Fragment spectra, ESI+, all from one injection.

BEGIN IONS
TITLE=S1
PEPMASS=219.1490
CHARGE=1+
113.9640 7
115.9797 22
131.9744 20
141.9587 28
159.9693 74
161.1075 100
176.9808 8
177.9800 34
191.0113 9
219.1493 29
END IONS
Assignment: Tentative composition C13H19N2O+. Much of the strong signal is not assigned to this ion. Retention 252 s.

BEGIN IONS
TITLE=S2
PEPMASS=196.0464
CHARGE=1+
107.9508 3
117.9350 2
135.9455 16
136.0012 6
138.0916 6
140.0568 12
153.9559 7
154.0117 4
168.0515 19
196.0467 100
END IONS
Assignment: Losses from the precursor: CO to 168.0515. Retention 253 s.

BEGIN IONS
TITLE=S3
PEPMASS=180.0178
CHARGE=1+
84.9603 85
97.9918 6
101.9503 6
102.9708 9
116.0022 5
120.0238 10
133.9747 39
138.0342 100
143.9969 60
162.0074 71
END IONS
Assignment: Losses from the precursor: H2O to 162.0074, 2 H2O to 143.9969. Retention 260 s.

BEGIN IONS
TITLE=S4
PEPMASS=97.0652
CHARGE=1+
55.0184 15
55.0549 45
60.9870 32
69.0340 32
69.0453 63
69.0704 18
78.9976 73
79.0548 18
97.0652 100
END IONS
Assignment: Losses from the precursor: H2O to 79.0548, CO to 69.0704, C2H4 to 69.0340, C2H2O to 55.0549. Fragments with one fitting formula: 79.0548 C6H7+, 69.0704 C5H9+, 69.0453 C3H5N2+, 69.0340 C4H5O+, 55.0549 C4H7+, 55.0184 C3H3O+. Retention 260 s.

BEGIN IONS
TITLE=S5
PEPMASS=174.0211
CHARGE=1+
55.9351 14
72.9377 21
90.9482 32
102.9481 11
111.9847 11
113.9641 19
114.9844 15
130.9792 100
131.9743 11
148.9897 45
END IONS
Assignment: Likely inorganic or metal-containing ion. Retention 261 s.

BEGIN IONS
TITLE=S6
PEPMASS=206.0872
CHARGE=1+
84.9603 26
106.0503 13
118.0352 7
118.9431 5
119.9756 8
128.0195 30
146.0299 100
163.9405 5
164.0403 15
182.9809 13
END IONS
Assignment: Losses from the precursor: C3H6 to 164.0403. Retention 261 s.

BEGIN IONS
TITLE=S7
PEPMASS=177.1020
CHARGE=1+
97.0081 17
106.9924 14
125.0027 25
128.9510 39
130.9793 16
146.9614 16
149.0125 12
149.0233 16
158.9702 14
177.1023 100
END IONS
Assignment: Tentative composition C10H13N2O+. Retention 264 s.

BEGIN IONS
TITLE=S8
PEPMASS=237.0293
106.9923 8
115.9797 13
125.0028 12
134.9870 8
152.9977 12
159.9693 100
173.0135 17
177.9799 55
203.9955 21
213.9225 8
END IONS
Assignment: Probably not a sample metabolite as such: iron adduct ion, FeC7H14N2O2Na+. Retention 266 s.

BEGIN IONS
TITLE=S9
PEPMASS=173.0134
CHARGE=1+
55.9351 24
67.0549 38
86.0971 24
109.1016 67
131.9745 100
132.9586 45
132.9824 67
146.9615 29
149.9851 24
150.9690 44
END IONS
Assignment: Likely inorganic or metal-containing ion. Retention 271 s.

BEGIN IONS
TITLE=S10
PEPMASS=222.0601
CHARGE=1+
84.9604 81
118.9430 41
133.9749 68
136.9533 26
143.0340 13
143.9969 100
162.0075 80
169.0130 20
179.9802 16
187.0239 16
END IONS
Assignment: Losses from the precursor: H2O + NH3 to 187.0239. Retention 272 s.

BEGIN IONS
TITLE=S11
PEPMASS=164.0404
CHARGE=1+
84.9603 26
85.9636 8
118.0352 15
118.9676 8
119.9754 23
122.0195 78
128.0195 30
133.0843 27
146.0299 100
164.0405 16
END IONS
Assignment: Losses from the precursor: H2O to 146.0299, 2 H2O to 128.0195, CH2O2 to 118.0352. Retention 283 s.

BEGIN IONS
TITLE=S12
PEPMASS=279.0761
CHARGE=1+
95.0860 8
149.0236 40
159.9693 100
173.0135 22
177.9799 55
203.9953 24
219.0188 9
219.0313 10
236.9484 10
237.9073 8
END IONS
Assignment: Fragments with one fitting formula: 95.0860 C7H11+. Retention 295 s.

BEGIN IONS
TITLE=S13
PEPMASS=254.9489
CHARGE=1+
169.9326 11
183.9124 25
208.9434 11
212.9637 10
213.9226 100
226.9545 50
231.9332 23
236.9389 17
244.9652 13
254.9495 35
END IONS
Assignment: Likely inorganic or metal-containing ion. Retention 307 s.

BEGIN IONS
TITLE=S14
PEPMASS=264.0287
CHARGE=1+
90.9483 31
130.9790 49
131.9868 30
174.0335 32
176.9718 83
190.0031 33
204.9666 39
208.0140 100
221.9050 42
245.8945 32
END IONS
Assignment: Likely inorganic or metal-containing ion. Retention 313 s.

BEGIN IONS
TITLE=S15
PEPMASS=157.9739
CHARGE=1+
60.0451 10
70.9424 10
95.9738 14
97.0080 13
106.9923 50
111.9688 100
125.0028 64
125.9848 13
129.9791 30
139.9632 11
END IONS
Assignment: Likely inorganic or metal-containing ion. This scan alone may not settle the call. Retention 314 s.

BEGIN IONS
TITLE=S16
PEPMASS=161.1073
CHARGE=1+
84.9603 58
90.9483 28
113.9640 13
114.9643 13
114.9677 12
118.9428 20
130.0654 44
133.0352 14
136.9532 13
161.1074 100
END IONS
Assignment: C10H13N2+; most likely C10H12N2 as [M+H]+. No structure assigned. Retention 317 s.

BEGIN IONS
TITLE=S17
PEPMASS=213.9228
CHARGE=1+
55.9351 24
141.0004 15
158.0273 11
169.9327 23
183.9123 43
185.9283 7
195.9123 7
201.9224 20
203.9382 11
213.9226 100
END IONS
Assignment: Likely inorganic or metal-containing ion. Retention 323 s.

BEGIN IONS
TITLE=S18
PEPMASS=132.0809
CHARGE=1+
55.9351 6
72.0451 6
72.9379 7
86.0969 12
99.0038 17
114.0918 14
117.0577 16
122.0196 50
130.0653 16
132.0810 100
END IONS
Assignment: Composition C9H10N+; not identified further. Retention 328 s.

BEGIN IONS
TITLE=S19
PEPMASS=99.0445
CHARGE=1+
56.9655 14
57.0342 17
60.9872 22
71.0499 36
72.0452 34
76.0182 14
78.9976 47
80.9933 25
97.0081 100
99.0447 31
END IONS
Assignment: Losses from the precursor: CO to 71.0499, C2H2O to 57.0342. Fragments with one fitting formula: 71.0499 C4H7O+, 57.0342 C3H5O+. Retention 330 s.

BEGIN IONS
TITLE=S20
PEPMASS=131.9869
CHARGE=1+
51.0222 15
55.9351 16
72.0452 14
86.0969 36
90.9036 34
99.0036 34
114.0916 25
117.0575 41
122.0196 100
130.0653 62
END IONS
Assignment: Unknown. Retention 330 s.

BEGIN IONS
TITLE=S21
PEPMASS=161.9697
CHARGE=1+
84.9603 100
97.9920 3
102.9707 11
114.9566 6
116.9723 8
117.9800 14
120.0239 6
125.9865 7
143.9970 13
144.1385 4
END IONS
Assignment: Likely inorganic or metal-containing ion. Retention 332 s.

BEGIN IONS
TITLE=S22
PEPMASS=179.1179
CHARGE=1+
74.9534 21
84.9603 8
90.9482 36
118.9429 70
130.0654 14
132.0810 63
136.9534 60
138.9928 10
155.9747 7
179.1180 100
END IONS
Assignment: Composition C10H15N2O+; not identified further. This scan alone may not settle the call. Retention 333 s.

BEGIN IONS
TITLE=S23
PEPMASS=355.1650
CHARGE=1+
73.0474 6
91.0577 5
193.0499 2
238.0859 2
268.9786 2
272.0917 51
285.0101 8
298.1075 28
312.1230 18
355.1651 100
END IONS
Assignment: C20H23N2O4+; most likely C20H22N2O4 as [M+H]+. No structure assigned. Retention 335 s.
Peaks:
- 193.0499 C10H9O4+
- 272.0917 C15H14NO4+ loss of C5H9N
- 298.1075 C17H16NO4+ loss of C3H7N
- 312.1230 C18H18NO4+ loss of C2H5N
- 355.1651 precursor

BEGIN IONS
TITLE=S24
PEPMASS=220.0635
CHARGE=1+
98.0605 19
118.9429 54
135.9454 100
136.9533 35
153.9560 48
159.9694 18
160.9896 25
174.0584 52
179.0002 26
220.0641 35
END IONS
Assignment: Composition C8H14NO4S+; not identified further. This scan alone may not settle the call. Much of the strong signal is not assigned to this ion. Retention 335 s.

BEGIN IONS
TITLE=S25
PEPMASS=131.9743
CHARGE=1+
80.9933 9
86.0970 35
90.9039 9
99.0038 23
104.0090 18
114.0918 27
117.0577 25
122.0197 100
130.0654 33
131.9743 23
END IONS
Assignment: Not annotated. Retention 336 s.

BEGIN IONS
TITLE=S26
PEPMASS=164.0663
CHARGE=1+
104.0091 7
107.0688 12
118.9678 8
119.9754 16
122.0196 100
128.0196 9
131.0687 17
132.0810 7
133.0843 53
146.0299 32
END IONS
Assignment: Losses from the precursor: C3H6 to 122.0196. Retention 337 s.

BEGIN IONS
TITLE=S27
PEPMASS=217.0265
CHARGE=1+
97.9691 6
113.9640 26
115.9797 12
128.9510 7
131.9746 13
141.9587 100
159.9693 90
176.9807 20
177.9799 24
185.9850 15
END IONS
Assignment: Likely inorganic or metal-containing ion. Retention 339 s.

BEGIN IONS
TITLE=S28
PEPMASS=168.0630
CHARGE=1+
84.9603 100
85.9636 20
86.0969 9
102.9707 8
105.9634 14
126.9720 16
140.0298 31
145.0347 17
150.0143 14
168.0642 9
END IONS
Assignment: No annotation. Retention 342 s.

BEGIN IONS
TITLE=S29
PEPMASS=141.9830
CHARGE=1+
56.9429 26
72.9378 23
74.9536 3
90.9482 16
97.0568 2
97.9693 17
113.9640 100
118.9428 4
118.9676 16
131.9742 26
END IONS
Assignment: Likely inorganic or metal-containing ion. Retention 343 s.

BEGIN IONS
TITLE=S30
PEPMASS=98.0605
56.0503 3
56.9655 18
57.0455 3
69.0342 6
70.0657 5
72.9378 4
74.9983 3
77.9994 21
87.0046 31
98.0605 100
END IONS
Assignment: Losses from the precursor: CO to 70.0657, C2H2O to 56.0503. Fragments with one fitting formula: 70.0657 C4H8N+, 69.0342 C4H5O+, 57.0455 C2H5N2+. Commonly read as 70.0657 (proline immonium), though other structures fit. Retention 345 s.

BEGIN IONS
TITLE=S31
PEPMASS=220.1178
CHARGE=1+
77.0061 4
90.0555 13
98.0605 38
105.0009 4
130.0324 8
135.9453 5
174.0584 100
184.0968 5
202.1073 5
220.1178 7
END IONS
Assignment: Composition C9H18NO5+; not identified further. Retention 346 s.

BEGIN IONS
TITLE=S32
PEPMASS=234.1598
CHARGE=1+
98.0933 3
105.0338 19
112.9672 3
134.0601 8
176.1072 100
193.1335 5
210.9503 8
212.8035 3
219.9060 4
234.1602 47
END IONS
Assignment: Candidate ion formulas, none certain: C13H20N3O+ (score 0.64, explains 59%). The first would be C13H19N3O as [M+H]+. If C13H20N3O+: assigned ions: 193.1335 C11H17N2O+, 176.1072 C11H14NO+, 134.0601 C8H8NO+, 105.0338 C7H5O+. Retention 347 s.

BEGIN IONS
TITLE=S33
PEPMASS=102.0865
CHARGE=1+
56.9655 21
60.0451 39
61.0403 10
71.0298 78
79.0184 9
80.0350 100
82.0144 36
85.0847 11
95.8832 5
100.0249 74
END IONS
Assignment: Unknown. Retention 353 s.

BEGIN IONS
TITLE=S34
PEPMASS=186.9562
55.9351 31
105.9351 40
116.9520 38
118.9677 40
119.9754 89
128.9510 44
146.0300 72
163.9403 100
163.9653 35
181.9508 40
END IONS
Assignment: Likely inorganic or metal-containing ion. This scan alone may not settle the call. Retention 357 s.

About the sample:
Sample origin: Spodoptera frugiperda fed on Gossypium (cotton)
Mass spectrometer: Q Exactive
Preparation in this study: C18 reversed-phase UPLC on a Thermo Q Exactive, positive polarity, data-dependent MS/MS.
This injection: method: C18 reversed phase UPLC, positive mode, Q Exactive; material: larval faeces
Study: Massive Cotton pos gutcontent faeces
Accession: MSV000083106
